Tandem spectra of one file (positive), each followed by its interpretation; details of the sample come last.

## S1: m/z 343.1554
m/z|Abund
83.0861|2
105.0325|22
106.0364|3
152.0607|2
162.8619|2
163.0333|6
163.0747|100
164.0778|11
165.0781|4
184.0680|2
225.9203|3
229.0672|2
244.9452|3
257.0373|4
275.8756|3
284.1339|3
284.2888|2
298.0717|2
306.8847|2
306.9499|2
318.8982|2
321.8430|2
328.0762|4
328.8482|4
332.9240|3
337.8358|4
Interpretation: Tentatively Di(propylene glycol) dibenzoate, CC(COCC(C)OC(=O)c1ccccc1)OC(=O)c1ccccc1 (C20H22O5, [M+H]+). A better scan would help confirm this. Eluted at 753 s.
Candidates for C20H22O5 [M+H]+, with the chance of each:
Di(propylene glycol) dibenzoate, CC(COCC(C)OC(=O)c1ccccc1)OC(=O)c1ccccc1 (0.55)
2-(2-benzoyloxypropoxy)propyl benzoate, CC(COC(=O)c1ccccc1)OCC(C)OC(=O)c1ccccc1 (0.09)
3-(3-benzoyloxypropoxy)propyl benzoate, O=C(OCCCOCCCOC(=O)c1ccccc1)c1ccccc1 (0.08)
2-(1-benzoyloxypropan-2-yloxy)propyl benzoate, CC(COC(=O)c1ccccc1)OC(C)COC(=O)c1ccccc1 (0.07)
other (0.21)
Peaks:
105.0325 C7H5O+
163.0747 C10H11O2+

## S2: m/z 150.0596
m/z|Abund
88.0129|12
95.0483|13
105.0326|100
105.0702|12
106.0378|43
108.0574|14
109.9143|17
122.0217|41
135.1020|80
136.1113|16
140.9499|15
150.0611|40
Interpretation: Unassigned. Eluted at 762 s.

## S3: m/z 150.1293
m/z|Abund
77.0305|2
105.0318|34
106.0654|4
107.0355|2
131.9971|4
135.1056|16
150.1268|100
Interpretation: Ion formula probably C10H16N+. Eluted at 750 s.

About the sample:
Sample origin: Homo sapiens
Instrument: maXis
Material: feces
Title: Danone fermentation study
